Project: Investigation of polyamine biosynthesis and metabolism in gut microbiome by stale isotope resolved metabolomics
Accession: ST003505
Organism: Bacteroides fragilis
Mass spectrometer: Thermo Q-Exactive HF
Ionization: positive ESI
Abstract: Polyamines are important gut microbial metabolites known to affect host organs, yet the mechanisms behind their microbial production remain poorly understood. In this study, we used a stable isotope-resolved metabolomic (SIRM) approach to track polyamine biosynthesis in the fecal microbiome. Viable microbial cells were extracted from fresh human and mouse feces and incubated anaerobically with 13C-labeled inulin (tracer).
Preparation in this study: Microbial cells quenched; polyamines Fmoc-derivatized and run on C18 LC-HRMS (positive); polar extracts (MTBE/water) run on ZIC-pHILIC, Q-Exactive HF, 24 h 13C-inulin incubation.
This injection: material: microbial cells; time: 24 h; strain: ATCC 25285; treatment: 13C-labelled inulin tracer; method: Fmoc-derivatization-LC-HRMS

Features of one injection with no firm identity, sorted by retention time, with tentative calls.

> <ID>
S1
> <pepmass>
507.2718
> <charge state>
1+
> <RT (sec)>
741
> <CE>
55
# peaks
#1 55.055; 3
#2 67.055; 3
#3 71.029; 3
#4 81.071; 5 <C6H9+>
#5 95.086; 3
#6 109.102; 3
#7 109.961; 2
#8 133.101; 3
#9 178.078; 52 <C14H10+•>
#10 179.086; 100 <C14H11+>
#11 180.089; 18
#12 195.079; 3
#13 217.228; 2
#14 262.059; 2
#15 266.284; 4
#16 304.871; 15
#17 468.026; 2
#18 507.273; 9 <precursor>
//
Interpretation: Tentatively CCCc1ccc(C2OC(C(O)CO)C3OC(c4ccc(CCC)cc4)OC(CCC)C3O2)cc1 (C29H40O6, [M+Na]+). Another ion of the same compound would help confirm this.

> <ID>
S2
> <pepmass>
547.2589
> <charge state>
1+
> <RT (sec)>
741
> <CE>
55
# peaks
#1 69.071; 5 <C5H9+>
#2 86.097; 10 <C5H12N+>
#3 112.076; 2
#4 178.078; 41 <C14H10+•>
#5 179.086; 100 <C14H11+>
#6 180.089; 6
//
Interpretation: Tentative composition C35H35N2O4+.

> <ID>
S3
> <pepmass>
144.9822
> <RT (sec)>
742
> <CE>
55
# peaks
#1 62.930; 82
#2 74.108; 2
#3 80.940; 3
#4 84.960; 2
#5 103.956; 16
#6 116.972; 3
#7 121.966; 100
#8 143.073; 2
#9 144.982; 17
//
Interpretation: Likely inorganic or metal-containing ion.

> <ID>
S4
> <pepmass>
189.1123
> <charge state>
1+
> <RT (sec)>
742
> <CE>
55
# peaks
#1 55.055; 47 <C4H7+>
#2 57.034; 76 <C3H5O+>
#3 57.071; 95 <C4H9+>
#4 60.931; 42
#5 69.071; 40 <C5H9+>
#6 79.055; 42 <C6H7+>
#7 81.071; 100 <C6H9+>
#8 91.055; 59 <C7H7+>
#9 93.071; 62 <C7H9+>
#10 95.086; 56 <C7H11+>
#11 105.070; 87 <C8H9+>
#12 118.065; 78
#13 119.086; 59
#14 127.076; 51 <C7H11O2+>
#15 133.065; 73
#16 133.102; 56
#17 146.060; 45
#18 147.117; 46
//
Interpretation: C9H17O4+; most likely C9H16O4 as [M+H]+. No structure assigned.

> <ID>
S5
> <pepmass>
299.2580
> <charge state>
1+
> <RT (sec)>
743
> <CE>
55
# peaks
#1 55.055; 37 <C4H7+>
#2 57.034; 38 <C3H5O+>
#3 57.071; 100 <C4H9+>
#4 67.055; 40 <C5H7+>
#5 69.071; 54 <C5H9+>
#6 71.086; 62 <C5H11+>
#7 81.071; 41 <C6H9+>
#8 83.086; 22 <C6H11+>
#9 85.102; 20 <C6H13+>
#10 93.070; 13 <C7H9+>
#11 95.086; 52 <C7H11+>
#12 97.102; 21 <C7H13+>
#13 109.101; 18 <C8H13+>
#14 202.970; 14
#15 206.218; 13
#16 272.295; 19
#17 294.860; 14
//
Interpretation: A weak lead: MG 15:0, C18H36O4, [M+H-H2O]+.

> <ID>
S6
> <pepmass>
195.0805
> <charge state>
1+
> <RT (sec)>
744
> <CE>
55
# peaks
#1 58.066; 4
#2 81.071; 4
#3 107.050; 9 <C7H7O+>
#4 135.044; 37
#5 136.048; 3
#6 136.087; 3
#7 141.070; 4 <C11H9+>
#8 152.062; 17 <C12H8+•>
#9 165.070; 29 <C13H9+>
#10 166.079; 5
#11 167.086; 100 <C13H11+>
#12 168.089; 6
#13 169.065; 4
#14 176.062; 8
#15 177.070; 35 <C14H9+>
#16 179.081; 5
#17 180.057; 8
#18 195.081; 43 <precursor>
//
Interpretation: C14H11O+; most likely C14H10O as [M+H]+. No structure assigned.
Structure candidates for C14H10O [M+H]+, most likely first: 9-phenanthrol, Oc1cc2ccccc2c2ccccc12, p=0.06; 9,10-epoxy-9,10-dihydrophenanthrene, c1ccc2c(c1)-c1ccccc1C1OC21, p=0.04; 1-Hydroxyphenanthrene, Oc1cccc2c1ccc1ccccc12, p=0.03; none of these, p=0.87

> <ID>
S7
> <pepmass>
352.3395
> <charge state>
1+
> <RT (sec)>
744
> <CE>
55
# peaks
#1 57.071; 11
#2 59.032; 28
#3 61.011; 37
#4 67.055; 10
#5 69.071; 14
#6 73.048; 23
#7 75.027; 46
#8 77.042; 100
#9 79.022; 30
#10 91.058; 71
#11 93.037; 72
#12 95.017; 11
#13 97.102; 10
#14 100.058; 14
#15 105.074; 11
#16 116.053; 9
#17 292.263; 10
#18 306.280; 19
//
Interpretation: By mass alone: 97.102 C7H13+, 69.071 C5H9+, 67.055 C5H7+. Formula: undetermined. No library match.

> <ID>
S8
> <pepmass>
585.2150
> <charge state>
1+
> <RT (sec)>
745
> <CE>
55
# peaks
#1 57.071; 54 <C4H9+>
#2 59.061; 37 <C2H7N2+>
#3 67.055; 19 <C5H7+>
#4 69.071; 20 <C5H9+>
#5 70.066; 45 <C4H8N+>
#6 71.086; 26 <C5H11+>
#7 81.071; 29 <C6H9+>
#8 83.086; 22 <C6H11+>
#9 95.086; 23 <C7H11+>
#10 101.071; 53 <C4H9N2O+>
#11 132.102; 23 <C6H14NO2+>
#12 146.118; 19 <C7H16NO2+>
#13 178.078; 68 <C14H10+•>
#14 179.087; 100 <C14H11+>
#15 180.089; 75
#16 283.263; 41
#17 300.290; 20
#18 311.295; 70
//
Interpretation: C35H34KN2O4+; most likely C35H34N2O4 as [M+K]+. No structure assigned. Another ion of the same compound would help confirm this.

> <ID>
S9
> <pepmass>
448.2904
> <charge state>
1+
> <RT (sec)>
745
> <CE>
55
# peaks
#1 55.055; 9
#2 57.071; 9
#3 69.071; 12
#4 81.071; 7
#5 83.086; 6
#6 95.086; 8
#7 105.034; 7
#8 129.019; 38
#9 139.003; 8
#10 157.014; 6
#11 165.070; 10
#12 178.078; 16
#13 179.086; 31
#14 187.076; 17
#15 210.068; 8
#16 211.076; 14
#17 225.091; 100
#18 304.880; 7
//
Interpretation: By mass alone: 157.014 C6H5O5+, 95.086 C7H11+, 83.086 C6H11+, 81.071 C6H9+, 69.071 C5H9+, 57.071 C4H9+. Formula: undetermined. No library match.

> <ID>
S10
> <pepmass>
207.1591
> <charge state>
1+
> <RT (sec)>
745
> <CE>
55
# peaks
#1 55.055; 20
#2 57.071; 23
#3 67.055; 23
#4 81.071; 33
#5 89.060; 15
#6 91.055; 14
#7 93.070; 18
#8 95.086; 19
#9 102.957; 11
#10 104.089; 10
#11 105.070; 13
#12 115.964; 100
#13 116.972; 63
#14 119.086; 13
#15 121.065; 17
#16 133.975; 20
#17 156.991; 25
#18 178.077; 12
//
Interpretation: Tentative composition C10H23O4+. This spectrum alone may not be enough to confirm it. Some main peaks are unassigned, so the spectrum may be mixed.

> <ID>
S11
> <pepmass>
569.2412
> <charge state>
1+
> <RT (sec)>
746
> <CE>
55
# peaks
#1 81.071; 13 <C6H9+>
#2 84.082; 12 <C5H10N+>
#3 85.077; 13 <C4H9N2+>
#4 89.984; 6 <CNO4+>
#5 95.086; 5 <C7H11+>
#6 102.092; 29 <C5H12NO+>
#7 123.117; 9 <C9H15+>
#8 154.013; 5 <C6H4NO4+>
#9 178.078; 66 <C14H10+•>
#10 179.086; 100 <C14H11+>
#11 180.089; 7
#12 205.124; 9
#13 205.135; 14 <C12H17N2O+>
#14 240.984; 8
#15 254.963; 15
#16 304.872; 15
#17 311.296; 19
#18 437.682; 6
//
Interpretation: C35H34N2NaO4+; most likely C35H34N2O4 as [M+Na]+. No structure assigned. Another ion of the same compound would help confirm this.

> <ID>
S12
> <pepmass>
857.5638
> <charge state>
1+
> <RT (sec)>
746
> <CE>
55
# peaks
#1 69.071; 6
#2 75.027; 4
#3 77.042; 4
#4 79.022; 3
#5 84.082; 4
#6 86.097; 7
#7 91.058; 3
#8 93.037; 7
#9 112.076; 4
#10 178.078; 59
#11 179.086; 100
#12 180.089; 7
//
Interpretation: By mass alone: 86.097 C5H12N+, 69.071 C5H9+. Formula: undetermined. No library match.

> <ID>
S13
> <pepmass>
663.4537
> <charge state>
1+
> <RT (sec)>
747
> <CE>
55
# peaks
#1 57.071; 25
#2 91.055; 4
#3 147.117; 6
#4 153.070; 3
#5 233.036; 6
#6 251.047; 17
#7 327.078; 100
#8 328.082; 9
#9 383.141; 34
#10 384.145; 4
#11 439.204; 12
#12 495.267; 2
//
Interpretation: C42H64O4P+; most likely C42H63O4P as [M+H]+. No structure assigned.

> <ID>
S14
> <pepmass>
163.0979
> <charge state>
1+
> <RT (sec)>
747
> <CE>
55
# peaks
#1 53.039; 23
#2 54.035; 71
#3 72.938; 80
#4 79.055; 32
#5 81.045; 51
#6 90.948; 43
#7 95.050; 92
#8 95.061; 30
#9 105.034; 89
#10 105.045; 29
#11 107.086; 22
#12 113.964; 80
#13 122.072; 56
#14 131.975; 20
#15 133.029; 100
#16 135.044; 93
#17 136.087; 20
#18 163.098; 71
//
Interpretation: Ion formula C8H11N4+; adduct and structure open. Some main peaks are unassigned, so the spectrum may be mixed.

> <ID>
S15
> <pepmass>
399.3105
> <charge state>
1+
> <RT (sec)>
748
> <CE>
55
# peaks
#1 55.055; 73 <C4H7+>
#2 57.034; 29 <C3H5O+>
#3 57.071; 33 <C4H9+>
#4 61.029; 15 <C2H5O2+>
#5 67.055; 62 <C5H7+>
#6 69.071; 100 <C5H9+>
#7 79.055; 33 <C6H7+>
#8 81.071; 60 <C6H9+>
#9 83.086; 55 <C6H11+>
#10 93.070; 42 <C7H9+>
#11 95.086; 73 <C7H11+>
#12 97.065; 13 <C6H9O+>
#13 97.102; 32 <C7H13+>
#14 107.086; 24 <C8H11+>
#15 109.102; 24 <C8H13+>
#16 121.102; 35 <C9H13+>
#17 135.117; 22 <C10H15+>
#18 202.947; 20
//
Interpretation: C23H43O5+; most likely C23H42O5 as [M+H]+. No structure assigned. Class: Glycerolipids.

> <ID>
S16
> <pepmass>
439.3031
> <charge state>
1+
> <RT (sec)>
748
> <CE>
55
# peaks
#1 57.071; 48 <C4H9+>
#2 81.071; 37 <C6H9+>
#3 93.070; 49 <C7H9+>
#4 95.086; 65 <C7H11+>
#5 105.070; 42 <C8H9+>
#6 107.086; 52 <C8H11+>
#7 109.102; 44 <C8H13+>
#8 119.086; 51 <C9H11+>
#9 121.102; 52 <C9H13+>
#10 131.974; 57
#11 133.101; 32 <C10H13+>
#12 147.117; 23 <C11H15+>
#13 159.117; 24 <C12H15+>
#14 161.133; 23 <C12H17+>
#15 178.078; 54
#16 179.086; 76
#17 304.871; 100
#18 327.079; 39
//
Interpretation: C23H44NaO6+; most likely C23H44O6 as [M+Na]+. No structure assigned. Another ion of the same compound would help confirm this.

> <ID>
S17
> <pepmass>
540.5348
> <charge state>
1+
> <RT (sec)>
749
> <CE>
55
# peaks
#1 55.055; 13 <C4H7+>
#2 57.071; 65 <C4H9+>
#3 67.055; 17 <C5H7+>
#4 69.071; 16 <C5H9+>
#5 70.066; 52
#6 71.086; 34 <C5H11+>
#7 81.071; 29 <C6H9+>
#8 83.086; 17 <C6H11+>
#9 85.102; 23 <C6H13+>
#10 88.076; 65
#11 95.086; 25 <C7H11+>
#12 102.092; 72
#13 178.078; 25
#14 179.086; 58
#15 256.264; 42
#16 283.263; 100
#17 284.295; 52
#18 311.295; 53
//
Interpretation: Ion formula C34H70NO3+; adduct and structure open.

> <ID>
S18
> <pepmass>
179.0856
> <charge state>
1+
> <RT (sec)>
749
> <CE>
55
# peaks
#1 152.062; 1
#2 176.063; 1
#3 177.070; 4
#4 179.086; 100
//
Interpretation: Ion formula C14H11+; adduct and structure open.

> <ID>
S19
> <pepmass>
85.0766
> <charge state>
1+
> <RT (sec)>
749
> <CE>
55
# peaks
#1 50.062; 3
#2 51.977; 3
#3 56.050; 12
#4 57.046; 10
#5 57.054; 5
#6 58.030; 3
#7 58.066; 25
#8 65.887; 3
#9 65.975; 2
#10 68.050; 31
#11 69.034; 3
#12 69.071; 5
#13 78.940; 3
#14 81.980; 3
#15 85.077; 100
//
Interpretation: Precursor loses NH3 to 68.050, HCN to 58.066, C2H4 to 57.046. By mass alone: 68.050 C4H6N+, 58.066 C3H8N+, 56.050 C3H6N+. Formula: undetermined. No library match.

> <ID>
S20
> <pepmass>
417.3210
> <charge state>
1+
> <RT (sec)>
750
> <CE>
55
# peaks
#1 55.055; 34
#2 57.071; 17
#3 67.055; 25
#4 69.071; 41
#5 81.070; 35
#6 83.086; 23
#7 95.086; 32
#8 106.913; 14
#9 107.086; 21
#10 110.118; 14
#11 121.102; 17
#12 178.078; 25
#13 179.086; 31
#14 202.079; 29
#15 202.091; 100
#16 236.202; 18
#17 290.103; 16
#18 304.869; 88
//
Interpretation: Ion formula C23H45O6+; adduct and structure open. This scan alone may not settle the call.

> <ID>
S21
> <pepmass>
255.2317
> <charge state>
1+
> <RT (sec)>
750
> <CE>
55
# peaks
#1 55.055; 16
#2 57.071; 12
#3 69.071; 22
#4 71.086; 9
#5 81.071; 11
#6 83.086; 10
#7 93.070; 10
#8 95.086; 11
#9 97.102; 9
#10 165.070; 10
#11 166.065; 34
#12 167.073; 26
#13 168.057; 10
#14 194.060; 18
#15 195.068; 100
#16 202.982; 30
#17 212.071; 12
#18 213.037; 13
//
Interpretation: Tentative composition C16H31O2+. Some main peaks are unassigned, so the spectrum may be mixed.

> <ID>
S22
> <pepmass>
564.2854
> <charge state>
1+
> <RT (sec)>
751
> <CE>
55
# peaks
#1 69.071; 5 <C5H9+>
#2 81.071; 6 <C6H9+>
#3 84.081; 5 <C5H10N+>
#4 86.097; 11 <C5H12N+>
#5 91.055; 6 <C7H7+>
#6 119.086; 17 <C9H11+>
#7 133.065; 5 <C9H9O+>
#8 177.070; 5
#9 178.078; 63 <C14H10+•>
#10 179.086; 100 <C14H11+>
#11 180.090; 24
#12 181.092; 5
#13 195.108; 5
#14 282.279; 10
#15 304.858; 8
#16 304.879; 20
#17 310.311; 11
#18 405.210; 5
//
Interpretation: Tentative composition C35H38N3O4+. Another ion of the same compound would help confirm this.

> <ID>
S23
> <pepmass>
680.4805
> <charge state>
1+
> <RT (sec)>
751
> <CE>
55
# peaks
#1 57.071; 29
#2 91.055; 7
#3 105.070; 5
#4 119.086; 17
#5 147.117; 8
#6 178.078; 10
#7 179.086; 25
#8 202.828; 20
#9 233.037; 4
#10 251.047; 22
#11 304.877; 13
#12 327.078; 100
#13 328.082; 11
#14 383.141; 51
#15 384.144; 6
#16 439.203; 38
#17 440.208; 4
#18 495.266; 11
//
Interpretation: C42H67NO4P+; most likely C42H63O4P as [M+NH4]+. No structure assigned.

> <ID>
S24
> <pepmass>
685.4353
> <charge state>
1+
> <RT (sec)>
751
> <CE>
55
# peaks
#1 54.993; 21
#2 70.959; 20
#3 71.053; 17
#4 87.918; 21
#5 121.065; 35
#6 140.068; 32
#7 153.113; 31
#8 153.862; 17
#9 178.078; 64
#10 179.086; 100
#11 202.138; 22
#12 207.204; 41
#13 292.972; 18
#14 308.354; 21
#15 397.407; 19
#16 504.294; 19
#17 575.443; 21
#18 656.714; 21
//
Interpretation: Tentative composition C42H63NaO4P+. Another ion of the same compound would help confirm this. Some main peaks are unassigned, so the spectrum may be mixed.

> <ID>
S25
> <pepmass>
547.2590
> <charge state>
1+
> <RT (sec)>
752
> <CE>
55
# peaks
#1 69.071; 5 <C5H9+>
#2 86.097; 11 <C5H12N+>
#3 112.076; 3
#4 178.078; 44 <C14H10+•>
#5 179.086; 100 <C14H11+>
#6 180.089; 5
//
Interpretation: Tentative composition C35H35N2O4+.
